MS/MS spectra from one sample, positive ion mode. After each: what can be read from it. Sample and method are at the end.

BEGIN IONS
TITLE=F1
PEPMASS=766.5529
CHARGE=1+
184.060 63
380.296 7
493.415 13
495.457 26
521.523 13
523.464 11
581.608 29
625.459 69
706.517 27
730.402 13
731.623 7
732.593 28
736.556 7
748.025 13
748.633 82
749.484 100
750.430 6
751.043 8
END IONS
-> Ion formula probably C40H81NO10P+. A better scan would help confirm this. Some main peaks are unassigned, so the spectrum may be mixed. tR 26.3 min.

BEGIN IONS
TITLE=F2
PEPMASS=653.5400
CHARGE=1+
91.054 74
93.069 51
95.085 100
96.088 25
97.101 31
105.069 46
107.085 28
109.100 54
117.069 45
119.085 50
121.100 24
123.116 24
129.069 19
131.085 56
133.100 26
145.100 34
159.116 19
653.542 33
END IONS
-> Fragments with one fitting formula: 159.116 C12H15+, 145.100 C11H13+, 133.100 C10H13+, 131.085 C10H11+, 129.069 C10H9+, 123.116 C9H15+, 121.100 C9H13+, 119.085 C9H11+, 117.069 C9H9+, 109.100 C8H13+, 107.085 C8H11+, 105.069 C8H9+, 97.101 C7H13+, 95.085 C7H11+, 93.069 C7H9+, 91.054 C7H7+. Ranked ion formulas (unconfirmed): C38H73N2O6+ 0.16. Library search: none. tR 26.0 min.

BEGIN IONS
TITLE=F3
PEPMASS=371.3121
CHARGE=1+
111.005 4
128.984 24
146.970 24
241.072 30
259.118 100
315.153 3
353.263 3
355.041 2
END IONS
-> Ion formula probably C22H43O4+. A better scan would help confirm this. Some main peaks are unassigned, so the spectrum may be mixed. tR 26.4 min.

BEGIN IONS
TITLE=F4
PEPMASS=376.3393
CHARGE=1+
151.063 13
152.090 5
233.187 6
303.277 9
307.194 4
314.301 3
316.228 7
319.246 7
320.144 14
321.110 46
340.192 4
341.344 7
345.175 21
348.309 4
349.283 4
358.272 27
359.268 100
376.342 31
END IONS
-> Ion formula probably C21H46NO4+. A better scan would help confirm this. Some main peaks are unassigned, so the spectrum may be mixed. tR 26.0 min.

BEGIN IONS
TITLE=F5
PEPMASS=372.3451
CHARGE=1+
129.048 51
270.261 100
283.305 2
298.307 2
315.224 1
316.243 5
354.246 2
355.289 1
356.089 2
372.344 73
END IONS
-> Ion formula probably C22H46NO3+. A better scan would help confirm this. Some main peaks are unassigned, so the spectrum may be mixed. tR 25.9 min.

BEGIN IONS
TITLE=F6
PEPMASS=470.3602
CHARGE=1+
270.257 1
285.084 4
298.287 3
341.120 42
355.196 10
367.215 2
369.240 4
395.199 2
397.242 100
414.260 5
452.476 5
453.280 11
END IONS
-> Ion formula probably C30H48NO3+. A better scan would help confirm this. Some main peaks are unassigned, so the spectrum may be mixed. tR 25.9 min.

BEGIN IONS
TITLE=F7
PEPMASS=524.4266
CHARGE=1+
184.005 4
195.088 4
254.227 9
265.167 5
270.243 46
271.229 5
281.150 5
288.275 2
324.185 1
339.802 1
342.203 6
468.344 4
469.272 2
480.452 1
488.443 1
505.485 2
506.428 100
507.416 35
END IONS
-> Ion formula C31H58NO5+; adduct and structure open. A better scan would help confirm this. tR 26.2 min.

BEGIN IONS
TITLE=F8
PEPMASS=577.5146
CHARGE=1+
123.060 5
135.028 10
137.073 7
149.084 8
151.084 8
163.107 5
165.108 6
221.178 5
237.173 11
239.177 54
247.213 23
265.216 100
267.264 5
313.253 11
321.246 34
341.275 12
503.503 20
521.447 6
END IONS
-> Ion formula probably C37H69O4+. tR 26.8 min.

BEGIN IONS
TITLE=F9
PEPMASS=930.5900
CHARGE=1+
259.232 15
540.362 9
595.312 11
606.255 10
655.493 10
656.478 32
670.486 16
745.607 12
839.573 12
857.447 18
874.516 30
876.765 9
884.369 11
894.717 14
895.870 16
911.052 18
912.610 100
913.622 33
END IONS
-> Ion formula probably C49H87NO13P+. What was isolated is the M+2 isotope of that ion. tR 25.9 min.

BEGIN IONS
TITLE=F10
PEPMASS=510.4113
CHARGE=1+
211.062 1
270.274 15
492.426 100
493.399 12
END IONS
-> Ion formula probably C30H56NO5+. A better scan would help confirm this. Some main peaks are unassigned, so the spectrum may be mixed. tR 26.2 min.

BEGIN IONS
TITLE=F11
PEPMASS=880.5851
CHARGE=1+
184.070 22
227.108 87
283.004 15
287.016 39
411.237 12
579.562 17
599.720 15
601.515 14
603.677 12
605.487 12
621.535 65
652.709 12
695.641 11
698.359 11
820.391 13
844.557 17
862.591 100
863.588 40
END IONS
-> Ion formula probably C45H87NO13P+. A better scan would help confirm this. tR 25.9 min.

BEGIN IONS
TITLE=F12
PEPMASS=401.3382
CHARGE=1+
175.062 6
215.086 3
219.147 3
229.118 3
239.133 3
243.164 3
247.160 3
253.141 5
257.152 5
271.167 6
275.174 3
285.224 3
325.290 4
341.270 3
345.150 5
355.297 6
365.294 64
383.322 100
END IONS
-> Ion formula probably C27H45O2+. tR 26.1 min.

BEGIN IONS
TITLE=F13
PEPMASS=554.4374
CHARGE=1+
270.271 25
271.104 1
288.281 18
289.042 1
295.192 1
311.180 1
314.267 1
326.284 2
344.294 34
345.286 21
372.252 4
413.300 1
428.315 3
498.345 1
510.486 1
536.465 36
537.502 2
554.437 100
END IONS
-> Ion formula probably C32H60NO6+. A better scan would help confirm this. tR 26.0 min.

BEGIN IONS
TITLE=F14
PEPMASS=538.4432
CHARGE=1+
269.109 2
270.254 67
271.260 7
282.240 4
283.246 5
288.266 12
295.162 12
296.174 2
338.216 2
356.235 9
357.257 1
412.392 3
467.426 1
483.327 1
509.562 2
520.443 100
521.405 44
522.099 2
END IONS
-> Ion formula probably C32H60NO5+. A better scan would help confirm this. tR 26.8 min.

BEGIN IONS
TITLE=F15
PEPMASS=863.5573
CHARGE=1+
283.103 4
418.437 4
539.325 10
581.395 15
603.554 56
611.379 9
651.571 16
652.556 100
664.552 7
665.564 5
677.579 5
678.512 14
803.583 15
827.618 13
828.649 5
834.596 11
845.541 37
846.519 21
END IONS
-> Ion formula probably C45H84O13P+. A better scan would help confirm this. tR 26.0 min.

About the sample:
Organism: Homo sapiens
Instrument: LTQ Orbitrap Velos
Preparation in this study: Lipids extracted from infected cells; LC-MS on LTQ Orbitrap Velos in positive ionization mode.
Time: 12 h post-infection
Dose: MOI 5
Strain: 2B4
Material: cells
Treatment: icSARS-CoV infection
Method: lipidomics, positive ionization, LTQ Orbitrap Velos
Dataset: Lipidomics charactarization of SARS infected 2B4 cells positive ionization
